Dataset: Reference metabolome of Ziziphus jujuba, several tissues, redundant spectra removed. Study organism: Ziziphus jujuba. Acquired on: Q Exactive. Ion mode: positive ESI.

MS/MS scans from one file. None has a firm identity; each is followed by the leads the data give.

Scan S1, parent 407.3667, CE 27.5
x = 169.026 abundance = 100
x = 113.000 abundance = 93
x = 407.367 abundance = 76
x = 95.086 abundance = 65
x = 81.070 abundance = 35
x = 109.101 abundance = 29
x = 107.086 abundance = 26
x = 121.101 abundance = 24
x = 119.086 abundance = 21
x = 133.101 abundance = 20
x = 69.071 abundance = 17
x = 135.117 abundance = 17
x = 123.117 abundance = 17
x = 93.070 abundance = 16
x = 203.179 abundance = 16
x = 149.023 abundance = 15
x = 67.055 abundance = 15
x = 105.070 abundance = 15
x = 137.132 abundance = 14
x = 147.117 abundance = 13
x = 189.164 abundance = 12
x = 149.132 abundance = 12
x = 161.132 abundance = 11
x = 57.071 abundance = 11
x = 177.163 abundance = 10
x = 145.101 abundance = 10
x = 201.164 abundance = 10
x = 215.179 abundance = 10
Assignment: Composition C30H47+; not identified further.
Peaks: 407.367 precursor | 215.179 C16H23+ | 203.179 C15H23+ | 201.164 C15H21+ | 189.164 C14H21+ | 177.163 C13H21+ | 161.132 C12H17+ | 149.132 C11H17+ | 147.117 C11H15+ | 145.101 C11H13+ | 137.132 C10H17+ | 135.117 C10H15+ | 133.101 C10H13+ | 123.117 C9H15+ | 121.101 C9H13+ | 119.086 C9H11+ | 109.101 C8H13+ | 107.086 C8H11+ | 105.070 C8H9+ | 95.086 C7H11+ | 93.070 C7H9+ | 81.070 C6H9+ | 69.071 C5H9+ | 67.055 C5H7+ | 57.071 C4H9+

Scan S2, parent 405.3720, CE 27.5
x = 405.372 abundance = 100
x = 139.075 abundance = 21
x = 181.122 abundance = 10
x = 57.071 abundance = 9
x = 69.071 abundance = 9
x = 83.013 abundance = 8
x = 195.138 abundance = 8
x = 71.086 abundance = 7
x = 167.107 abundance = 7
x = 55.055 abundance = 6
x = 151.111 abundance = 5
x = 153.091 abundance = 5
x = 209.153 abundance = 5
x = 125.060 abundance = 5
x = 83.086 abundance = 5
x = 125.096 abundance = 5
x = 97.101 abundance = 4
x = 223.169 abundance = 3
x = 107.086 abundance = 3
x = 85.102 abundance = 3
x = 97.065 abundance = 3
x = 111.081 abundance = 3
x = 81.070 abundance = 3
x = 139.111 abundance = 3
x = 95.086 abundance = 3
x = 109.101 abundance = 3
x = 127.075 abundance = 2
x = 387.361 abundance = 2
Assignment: Losses from the precursor: H2O to 387.361. Low-mass fragments fit 139.111 C9H15O+, 127.075 C7H11O2+, 125.096 C8H13O+, 125.060 C7H9O2+, 111.081 C7H11O+, 109.101 C8H13+, 107.086 C8H11+, 97.101 C7H13+, 97.065 C6H9O+, 95.086 C7H11+, 85.102 C6H13+, 83.086 C6H11+, 83.013 C4H3O2+, 81.070 C6H9+.

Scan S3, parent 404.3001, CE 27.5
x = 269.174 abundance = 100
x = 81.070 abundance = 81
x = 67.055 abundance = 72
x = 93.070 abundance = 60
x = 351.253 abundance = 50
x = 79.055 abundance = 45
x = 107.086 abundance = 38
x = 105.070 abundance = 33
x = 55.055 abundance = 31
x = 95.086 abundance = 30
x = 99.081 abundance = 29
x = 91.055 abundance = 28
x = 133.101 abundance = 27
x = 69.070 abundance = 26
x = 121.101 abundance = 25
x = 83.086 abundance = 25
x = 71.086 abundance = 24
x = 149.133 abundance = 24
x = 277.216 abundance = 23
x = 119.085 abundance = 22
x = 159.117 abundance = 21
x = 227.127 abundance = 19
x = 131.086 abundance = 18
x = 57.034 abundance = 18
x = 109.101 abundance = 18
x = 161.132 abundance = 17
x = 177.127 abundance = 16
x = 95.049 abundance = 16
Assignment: C21H42NO6+; most likely C21H38O6 as [M+NH4]+. No structure assigned.
Peaks: 351.253 C21H35O4+ (2 H2O + NH3 lost) | 277.216 C18H29O2+ | 177.127 C12H17O+ | 161.132 C12H17+ | 159.117 C12H15+ | 149.133 C11H17+ | 133.101 C10H13+ | 131.086 C10H11+ | 121.101 C9H13+ | 119.085 C9H11+ | 109.101 C8H13+ | 107.086 C8H11+ | 105.070 C8H9+ | 99.081 C6H11O+ | 95.086 C7H11+ | 95.049 C6H7O+ | 93.070 C7H9+ | 91.055 C7H7+ | 83.086 C6H11+ | 81.070 C6H9+ | 79.055 C6H7+ | 71.086 C5H11+ | 69.070 C5H9+ | 67.055 C5H7+ | 57.034 C3H5O+ | 55.055 C4H7+

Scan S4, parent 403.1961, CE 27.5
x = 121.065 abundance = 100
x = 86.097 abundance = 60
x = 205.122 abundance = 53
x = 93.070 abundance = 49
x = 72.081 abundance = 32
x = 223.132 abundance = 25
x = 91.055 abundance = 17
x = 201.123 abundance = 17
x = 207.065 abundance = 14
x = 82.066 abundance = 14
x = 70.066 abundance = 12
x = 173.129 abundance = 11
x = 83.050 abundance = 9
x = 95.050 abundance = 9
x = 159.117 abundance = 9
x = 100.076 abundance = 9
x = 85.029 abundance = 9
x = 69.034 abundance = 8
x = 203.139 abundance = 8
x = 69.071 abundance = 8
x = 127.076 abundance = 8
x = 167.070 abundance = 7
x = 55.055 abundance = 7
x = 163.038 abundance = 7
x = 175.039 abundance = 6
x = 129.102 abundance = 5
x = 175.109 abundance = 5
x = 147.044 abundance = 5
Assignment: Losses from the precursor: C6H12O6 to 223.132. Low-mass fragments fit 173.129 C8H17N2O2+, 159.117 C12H15+, 129.102 C6H13N2O+, 127.076 C7H11O2+, 121.065 C8H9O+, 100.076 C5H10NO+, 95.050 C6H7O+, 93.070 C7H9+, 91.055 C7H7+, 86.097 C5H12N+, 85.029 C4H5O2+, 82.066 C5H8N+. Often a marker: 91.055 (benzyl or tropylium), 86.097 (leucine or isoleucine immonium); isomers are possible.

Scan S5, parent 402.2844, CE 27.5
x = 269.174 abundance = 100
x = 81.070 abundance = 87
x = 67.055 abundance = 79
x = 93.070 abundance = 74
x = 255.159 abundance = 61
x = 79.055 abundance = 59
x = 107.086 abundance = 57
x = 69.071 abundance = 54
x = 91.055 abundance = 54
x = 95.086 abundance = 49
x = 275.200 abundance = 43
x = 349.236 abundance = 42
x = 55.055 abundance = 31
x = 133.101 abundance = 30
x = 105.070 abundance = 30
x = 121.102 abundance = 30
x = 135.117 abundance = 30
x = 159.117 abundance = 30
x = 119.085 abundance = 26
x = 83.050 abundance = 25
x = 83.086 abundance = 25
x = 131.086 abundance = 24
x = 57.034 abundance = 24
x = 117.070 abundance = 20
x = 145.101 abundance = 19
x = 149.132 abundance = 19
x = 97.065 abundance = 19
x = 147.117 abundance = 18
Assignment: C21H40NO6+; most likely C21H36O6 as [M+NH4]+. No structure assigned.
Peaks: 255.159 C14H23O4+ | 159.117 C12H15+ | 149.132 C11H17+ | 147.117 C11H15+ | 145.101 C11H13+ | 135.117 C10H15+ | 133.101 C10H13+ | 131.086 C10H11+ | 121.102 C9H13+ | 119.085 C9H11+ | 117.070 C9H9+ | 107.086 C8H11+ | 105.070 C8H9+ | 97.065 C6H9O+ | 95.086 C7H11+ | 93.070 C7H9+ | 91.055 C7H7+ | 83.086 C6H11+ | 83.050 C5H7O+ | 81.070 C6H9+ | 79.055 C6H7+ | 69.071 C5H9+ | 67.055 C5H7+ | 57.034 C3H5O+ | 55.055 C4H7+

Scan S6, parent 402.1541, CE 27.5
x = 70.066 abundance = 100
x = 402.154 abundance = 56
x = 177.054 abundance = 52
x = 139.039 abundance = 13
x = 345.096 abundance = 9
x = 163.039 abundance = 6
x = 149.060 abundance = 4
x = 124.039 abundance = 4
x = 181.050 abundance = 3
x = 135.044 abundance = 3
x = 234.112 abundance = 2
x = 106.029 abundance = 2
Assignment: Best ion formula, uncertain: C21H24NO7+.
Peaks: 402.154 precursor | 345.096 C18H17O7+ (C3H7N lost) | 177.054 C10H9O3+ | 163.039 C9H7O3+ | 149.060 C9H9O2+ | 139.039 C7H7O3+ | 70.066 C4H8N+
Structure candidates for C21H23NO7 [M+H]+, most likely first: Oc1cc(C2Oc3c(c(O)cc(O)c3C3CCN3C3CC3)CC2O)cc(O)c1O (in silico): 0.11 | none of these: 0.89

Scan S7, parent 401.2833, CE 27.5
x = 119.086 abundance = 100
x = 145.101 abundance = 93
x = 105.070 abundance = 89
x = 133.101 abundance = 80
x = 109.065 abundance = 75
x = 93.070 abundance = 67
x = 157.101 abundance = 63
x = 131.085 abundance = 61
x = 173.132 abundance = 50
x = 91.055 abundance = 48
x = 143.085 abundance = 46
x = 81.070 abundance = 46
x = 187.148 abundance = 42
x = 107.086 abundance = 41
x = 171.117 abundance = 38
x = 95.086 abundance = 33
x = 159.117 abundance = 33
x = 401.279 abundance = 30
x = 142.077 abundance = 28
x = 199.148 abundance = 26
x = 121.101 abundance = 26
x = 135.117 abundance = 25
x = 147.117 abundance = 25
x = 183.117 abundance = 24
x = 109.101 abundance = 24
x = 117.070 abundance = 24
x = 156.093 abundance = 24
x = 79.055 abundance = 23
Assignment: Formula candidates: C29H37O+, score 0.89. Under C29H37O+: main product ions: 199.148 C15H19+, 187.148 C14H19+, 183.117 C14H15+, 173.132 C13H17+, 171.117 C13H15+, 159.117 C12H15+, 157.101 C12H13+, 147.117 C11H15+, 145.101 C11H13+, 143.085 C11H11+, 135.117 C10H15+, 133.101 C10H13+, 131.085 C10H11+, 121.101 C9H13+, 119.086 C9H11+, 117.070 C9H9+, 109.101 C8H13+, 109.065 C7H9O+, 107.086 C8H11+, 105.070 C8H9+, 95.086 C7H11+, 93.070 C7H9+, 91.055 C7H7+, 81.070 C6H9+, 79.055 C6H7+.

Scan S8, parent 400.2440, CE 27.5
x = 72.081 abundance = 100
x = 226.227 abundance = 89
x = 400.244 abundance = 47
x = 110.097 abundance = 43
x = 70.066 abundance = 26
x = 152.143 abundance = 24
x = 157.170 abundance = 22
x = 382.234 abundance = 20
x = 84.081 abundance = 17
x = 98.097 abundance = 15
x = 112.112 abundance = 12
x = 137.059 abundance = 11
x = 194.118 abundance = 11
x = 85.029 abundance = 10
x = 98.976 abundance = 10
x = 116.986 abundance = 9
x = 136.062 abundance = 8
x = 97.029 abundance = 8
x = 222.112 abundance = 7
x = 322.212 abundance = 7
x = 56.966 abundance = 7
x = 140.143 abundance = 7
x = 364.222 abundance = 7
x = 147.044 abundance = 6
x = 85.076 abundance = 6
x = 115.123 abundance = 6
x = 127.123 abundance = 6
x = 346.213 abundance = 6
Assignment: Losses from the precursor: H2O to 382.234. Low-mass fragments fit 157.170 C9H21N2+, 152.143 C10H18N+, 136.062 C5H6N5+, 127.123 C7H15N2+, 115.123 C6H15N2+, 112.112 C7H14N+, 110.097 C7H12N+, 98.097 C6H12N+, 97.029 C5H5O2+, 85.076 C4H9N2+, 85.029 C4H5O2+, 84.081 C5H10N+. Often a marker: 84.081 (lysine or pipecolate immonium); isomers are possible.

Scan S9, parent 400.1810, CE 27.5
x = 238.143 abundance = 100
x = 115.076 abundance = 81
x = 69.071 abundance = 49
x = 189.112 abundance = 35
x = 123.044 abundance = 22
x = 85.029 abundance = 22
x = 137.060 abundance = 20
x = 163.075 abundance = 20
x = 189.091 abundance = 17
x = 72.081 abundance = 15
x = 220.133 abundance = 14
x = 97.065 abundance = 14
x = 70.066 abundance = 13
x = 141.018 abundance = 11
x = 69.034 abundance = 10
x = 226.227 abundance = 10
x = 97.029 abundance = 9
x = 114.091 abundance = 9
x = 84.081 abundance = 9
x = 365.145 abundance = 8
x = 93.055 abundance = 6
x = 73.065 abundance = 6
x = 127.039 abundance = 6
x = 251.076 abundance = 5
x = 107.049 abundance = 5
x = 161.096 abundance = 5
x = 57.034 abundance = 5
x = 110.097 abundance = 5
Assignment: Low-mass fragments fit 127.039 C6H7O3+, 123.044 C7H7O2+, 115.076 C6H11O2+, 114.091 C6H12NO+, 97.065 C6H9O+, 97.029 C5H5O2+, 93.055 C3H9O3+, 85.029 C4H5O2+, 84.081 C5H10N+, 73.065 C4H9O+, 72.081 C4H10N+.

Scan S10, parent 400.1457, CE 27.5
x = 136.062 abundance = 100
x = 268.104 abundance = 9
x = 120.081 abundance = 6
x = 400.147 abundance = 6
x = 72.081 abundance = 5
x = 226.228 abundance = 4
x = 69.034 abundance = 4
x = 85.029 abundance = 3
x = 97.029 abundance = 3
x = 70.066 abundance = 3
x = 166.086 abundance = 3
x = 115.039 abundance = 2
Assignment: [M+H]+ of C15H21N5O8; a weak lead is Nc1ncnc2c1ncn2C1OC(COC2OC(CO)C(O)C2O)C(O)C1O or something close to it.
Peaks: 400.147 precursor | 268.104 C10H14N5O4+ | 136.062 C5H6N5+ | 120.081 C8H10N+ | 72.081 C4H10N+
Structure candidates for C15H21N5O8 [M+H]+, most likely first: Nc1ncnc2c1ncn2C1OC(COC2OC(CO)C(O)C2O)C(O)C1O: 0.34 | Nc1ncnc2c1ncn2C1OC(CO)C(OC2OC(CO)C(O)C2O)C1O: 0.18 | Nc1ncnc2c1ncn2C1OC(CO)C(O)C1OC1OC(CO)C(O)C1O: 0.11 | Nc1ncnc2c1ncn2C1OC(COC2OCC(O)C(O)C2O)C(O)C1O: 0.04 | OCC1OC(Nc2ncnc3c2ncn3C2OC(CO)C(O)C2O)C(O)C1O: 0.04 | none of these: 0.29

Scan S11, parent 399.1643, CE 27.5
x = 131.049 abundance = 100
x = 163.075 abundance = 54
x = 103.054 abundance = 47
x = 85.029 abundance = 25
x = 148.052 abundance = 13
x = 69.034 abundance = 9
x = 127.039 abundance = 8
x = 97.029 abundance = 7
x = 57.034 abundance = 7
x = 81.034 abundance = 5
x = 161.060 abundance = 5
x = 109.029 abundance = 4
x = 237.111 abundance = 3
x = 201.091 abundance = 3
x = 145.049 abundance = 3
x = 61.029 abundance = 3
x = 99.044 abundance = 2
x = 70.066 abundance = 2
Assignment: [M+H-H2O]+ of C19H28O10; a weak lead is COc1cc(C=CCO)ccc1OC(CO)COC1OC(CO)C(O)C(O)C1O or something close to it.
Peaks: 163.075 C10H11O2+ | 161.060 C10H9O2+ | 148.052 C9H8O2+• | 131.049 C9H7O+ | 127.039 C6H7O3+ | 103.054 C8H7+ | 97.029 C5H5O2+ | 85.029 C4H5O2+ | 81.034 C5H5O+ | 69.034 C4H5O+ | 57.034 C3H5O+
Structure candidates for C19H28O10 [M+H-H2O]+, most likely first: COc1cc(C=CCO)ccc1OC(CO)COC1OC(CO)C(O)C(O)C1O: 0.14 | COc1cc(C=CCOC(CO)COC2OC(CO)C(O)C(O)C2O)ccc1O: 0.04 | none of these: 0.82

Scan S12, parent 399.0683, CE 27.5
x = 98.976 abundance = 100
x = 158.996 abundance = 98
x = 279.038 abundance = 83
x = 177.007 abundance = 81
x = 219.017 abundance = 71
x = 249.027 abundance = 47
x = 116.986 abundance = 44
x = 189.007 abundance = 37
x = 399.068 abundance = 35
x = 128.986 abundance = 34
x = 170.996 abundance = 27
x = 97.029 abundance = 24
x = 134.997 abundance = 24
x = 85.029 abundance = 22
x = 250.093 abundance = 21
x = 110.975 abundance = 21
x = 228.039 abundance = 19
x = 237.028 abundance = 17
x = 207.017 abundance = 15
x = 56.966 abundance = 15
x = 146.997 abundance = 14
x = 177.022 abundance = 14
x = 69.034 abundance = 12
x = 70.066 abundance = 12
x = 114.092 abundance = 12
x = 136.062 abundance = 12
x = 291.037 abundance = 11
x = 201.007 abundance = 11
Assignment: Low-mass fragments fit 136.062 C5H6N5+, 114.092 C6H12NO+, 97.029 C5H5O2+, 85.029 C4H5O2+.

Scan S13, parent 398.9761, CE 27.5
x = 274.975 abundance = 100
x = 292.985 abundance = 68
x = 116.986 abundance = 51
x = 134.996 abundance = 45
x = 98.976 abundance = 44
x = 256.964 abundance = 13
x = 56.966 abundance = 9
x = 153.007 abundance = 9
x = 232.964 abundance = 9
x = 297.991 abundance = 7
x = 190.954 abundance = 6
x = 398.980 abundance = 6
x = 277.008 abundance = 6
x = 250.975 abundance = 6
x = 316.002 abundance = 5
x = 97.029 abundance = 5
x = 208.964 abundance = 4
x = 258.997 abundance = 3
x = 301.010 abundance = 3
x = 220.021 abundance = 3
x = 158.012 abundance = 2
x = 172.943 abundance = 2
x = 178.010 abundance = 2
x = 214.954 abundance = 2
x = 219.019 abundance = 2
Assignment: Likely inorganic or metal-containing ion.

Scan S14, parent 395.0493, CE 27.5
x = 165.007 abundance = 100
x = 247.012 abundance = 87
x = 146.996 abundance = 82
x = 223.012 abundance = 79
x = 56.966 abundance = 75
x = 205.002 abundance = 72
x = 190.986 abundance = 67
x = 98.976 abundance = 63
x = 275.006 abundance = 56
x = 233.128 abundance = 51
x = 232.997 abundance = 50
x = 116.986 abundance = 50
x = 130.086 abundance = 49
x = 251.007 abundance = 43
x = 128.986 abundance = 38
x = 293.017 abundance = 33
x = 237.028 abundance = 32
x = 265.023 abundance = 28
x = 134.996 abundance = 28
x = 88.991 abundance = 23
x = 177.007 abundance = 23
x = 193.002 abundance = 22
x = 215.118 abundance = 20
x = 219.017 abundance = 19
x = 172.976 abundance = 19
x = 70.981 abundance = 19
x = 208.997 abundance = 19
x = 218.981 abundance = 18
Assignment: Likely calcium adduct ion: CaC12H19O12+.

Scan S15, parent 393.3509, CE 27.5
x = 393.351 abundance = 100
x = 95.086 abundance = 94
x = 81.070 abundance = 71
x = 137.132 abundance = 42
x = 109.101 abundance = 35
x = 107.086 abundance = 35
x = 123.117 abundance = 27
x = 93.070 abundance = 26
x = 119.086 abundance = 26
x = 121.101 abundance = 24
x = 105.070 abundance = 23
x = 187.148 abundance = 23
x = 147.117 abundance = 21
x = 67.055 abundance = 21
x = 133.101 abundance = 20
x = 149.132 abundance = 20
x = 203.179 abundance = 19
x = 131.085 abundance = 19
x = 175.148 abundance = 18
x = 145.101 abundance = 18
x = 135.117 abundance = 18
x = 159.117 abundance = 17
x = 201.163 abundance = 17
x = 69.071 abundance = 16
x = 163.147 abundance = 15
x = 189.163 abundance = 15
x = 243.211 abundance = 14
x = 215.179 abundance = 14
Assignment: Best ion formula, uncertain: C29H45+.
Peaks: 393.351 precursor | 243.211 C18H27+ | 215.179 C16H23+ | 203.179 C15H23+ | 201.163 C15H21+ | 189.163 C14H21+ | 187.148 C14H19+ | 175.148 C13H19+ | 159.117 C12H15+ | 149.132 C11H17+ | 147.117 C11H15+ | 145.101 C11H13+ | 137.132 C10H17+ | 135.117 C10H15+ | 133.101 C10H13+ | 131.085 C10H11+ | 123.117 C9H15+ | 121.101 C9H13+ | 119.086 C9H11+ | 109.101 C8H13+ | 107.086 C8H11+ | 105.070 C8H9+ | 95.086 C7H11+ | 93.070 C7H9+ | 81.070 C6H9+ | 69.071 C5H9+ | 67.055 C5H7+

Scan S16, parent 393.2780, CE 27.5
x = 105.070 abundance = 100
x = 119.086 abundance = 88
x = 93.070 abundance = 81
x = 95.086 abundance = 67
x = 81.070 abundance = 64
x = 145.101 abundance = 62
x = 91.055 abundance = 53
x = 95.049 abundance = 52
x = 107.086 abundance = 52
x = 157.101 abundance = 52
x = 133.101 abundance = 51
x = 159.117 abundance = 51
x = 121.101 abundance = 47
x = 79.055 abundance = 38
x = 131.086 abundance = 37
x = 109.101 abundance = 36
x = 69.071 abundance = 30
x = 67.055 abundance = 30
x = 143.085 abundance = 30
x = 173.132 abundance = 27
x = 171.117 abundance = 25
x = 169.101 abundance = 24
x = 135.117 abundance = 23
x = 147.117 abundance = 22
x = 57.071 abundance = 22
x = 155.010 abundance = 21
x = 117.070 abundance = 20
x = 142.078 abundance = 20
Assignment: C27H37O2+; most likely C27H36O2 as [M+H]+. No structure assigned.
Peaks: 173.132 C13H17+ | 171.117 C13H15+ | 169.101 C13H13+ | 159.117 C12H15+ | 157.101 C12H13+ | 147.117 C11H15+ | 145.101 C11H13+ | 143.085 C11H11+ | 142.078 C11H10+• | 135.117 C10H15+ | 133.101 C10H13+ | 131.086 C10H11+ | 121.101 C9H13+ | 119.086 C9H11+ | 117.070 C9H9+ | 109.101 C8H13+ | 107.086 C8H11+ | 105.070 C8H9+ | 95.086 C7H11+ | 95.049 C6H7O+ | 93.070 C7H9+ | 91.055 C7H7+ | 81.070 C6H9+ | 79.055 C6H7+ | 69.071 C5H9+ | 67.055 C5H7+ | 57.071 C4H9+
Structure candidates for C27H36O2 [M+H]+, most likely first: 3-hydroxy-10'-apo-alpha-carotenal, CC(C=CC=O)=CC=CC=C(C)C=CC=C(C)C=CC1C(C)=CC(O)CC1(C)C: 0.37 | none of these: 0.63

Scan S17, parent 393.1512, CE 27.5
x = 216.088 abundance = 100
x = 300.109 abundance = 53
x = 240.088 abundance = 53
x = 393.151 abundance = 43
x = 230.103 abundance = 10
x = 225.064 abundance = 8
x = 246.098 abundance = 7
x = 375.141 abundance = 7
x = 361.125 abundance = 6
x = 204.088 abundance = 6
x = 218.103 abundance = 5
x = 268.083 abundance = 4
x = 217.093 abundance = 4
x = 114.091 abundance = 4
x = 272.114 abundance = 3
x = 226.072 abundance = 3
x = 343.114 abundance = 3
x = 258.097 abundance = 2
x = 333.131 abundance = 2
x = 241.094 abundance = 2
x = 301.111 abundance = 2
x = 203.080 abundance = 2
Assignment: [M+H]+ of C16H20N6O6; best candidate, uncertain: COC(=O)NC(C(=O)OC)C(O)Cc1c(C)nc2n(C)c3nc[nH]c3c(=O)n12.
Peaks: 393.151 precursor | 375.141 C16H19N6O5+ (H2O lost) | 361.125 C15H17N6O5+ (CH4O lost) | 300.109 C14H14N5O3+ (C2H7NO3 lost) | 204.088 C9H10N5O+
Structure candidates for C16H20N6O6 [M+H]+, most likely first: COC(=O)NC(C(=O)OC)C(O)Cc1c(C)nc2n(C)c3nc[nH]c3c(=O)n12: 0.66 | COC(=O)NC(CC(O)c1c(C)nc2n(C)c3nc[nH]c3c(=O)n12)C(=O)OC (in silico): 0.03 | none of these: 0.31

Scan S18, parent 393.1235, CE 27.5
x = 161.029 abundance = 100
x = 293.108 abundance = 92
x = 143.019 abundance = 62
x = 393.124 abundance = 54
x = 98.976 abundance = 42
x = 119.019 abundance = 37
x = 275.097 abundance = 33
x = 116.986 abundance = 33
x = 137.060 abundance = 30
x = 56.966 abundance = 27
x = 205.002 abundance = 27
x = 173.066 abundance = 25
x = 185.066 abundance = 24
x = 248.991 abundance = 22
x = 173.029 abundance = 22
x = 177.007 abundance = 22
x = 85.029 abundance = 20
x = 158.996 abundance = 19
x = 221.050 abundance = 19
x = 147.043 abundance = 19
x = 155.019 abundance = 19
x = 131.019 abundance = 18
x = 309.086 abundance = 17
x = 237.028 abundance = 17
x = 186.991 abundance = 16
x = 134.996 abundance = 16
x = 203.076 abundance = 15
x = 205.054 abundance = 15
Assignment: Low-mass fragments fit 85.029 C4H5O2+.

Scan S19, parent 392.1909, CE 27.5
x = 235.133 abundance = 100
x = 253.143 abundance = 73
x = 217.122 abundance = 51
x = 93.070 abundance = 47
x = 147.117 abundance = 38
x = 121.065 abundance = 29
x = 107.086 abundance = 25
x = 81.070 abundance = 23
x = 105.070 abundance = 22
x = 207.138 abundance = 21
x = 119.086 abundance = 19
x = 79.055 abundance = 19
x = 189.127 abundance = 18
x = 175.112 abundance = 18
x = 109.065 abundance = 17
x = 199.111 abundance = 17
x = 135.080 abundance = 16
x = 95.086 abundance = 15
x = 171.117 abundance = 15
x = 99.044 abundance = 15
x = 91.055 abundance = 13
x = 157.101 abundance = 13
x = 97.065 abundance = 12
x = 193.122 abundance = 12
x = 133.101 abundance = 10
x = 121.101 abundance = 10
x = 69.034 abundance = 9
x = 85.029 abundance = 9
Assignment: [M+NH4]+ of C17H26O9; a weak lead is CC(CC=CCC(C)C(CC(=O)O)OC(=O)CC(=O)O)C(O)CC(=O)O or something close to it.
Peaks: 253.143 C14H21O4+ | 235.133 C14H19O3+ | 217.122 C14H17O2+ | 207.138 C13H19O2+ | 199.111 C14H15O+ | 193.122 C12H17O2+ | 189.127 C13H17O+ | 175.112 C12H15O+ | 171.117 C13H15+ | 157.101 C12H13+ | 147.117 C11H15+ | 135.080 C9H11O+ | 133.101 C10H13+ | 121.101 C9H13+ | 121.065 C8H9O+ | 119.086 C9H11+ | 109.065 C7H9O+ | 107.086 C8H11+ | 105.070 C8H9+ | 99.044 C5H7O2+ | 97.065 C6H9O+ | 95.086 C7H11+ | 93.070 C7H9+ | 91.055 C7H7+ | 85.029 C4H5O2+ | 81.070 C6H9+ | 79.055 C6H7+ | 69.034 C4H5O+
Structure candidates for C17H26O9 [M+NH4]+, most likely first: CC(CC=CCC(C)C(CC(=O)O)OC(=O)CC(=O)O)C(O)CC(=O)O: 0.61 | none of these: 0.39
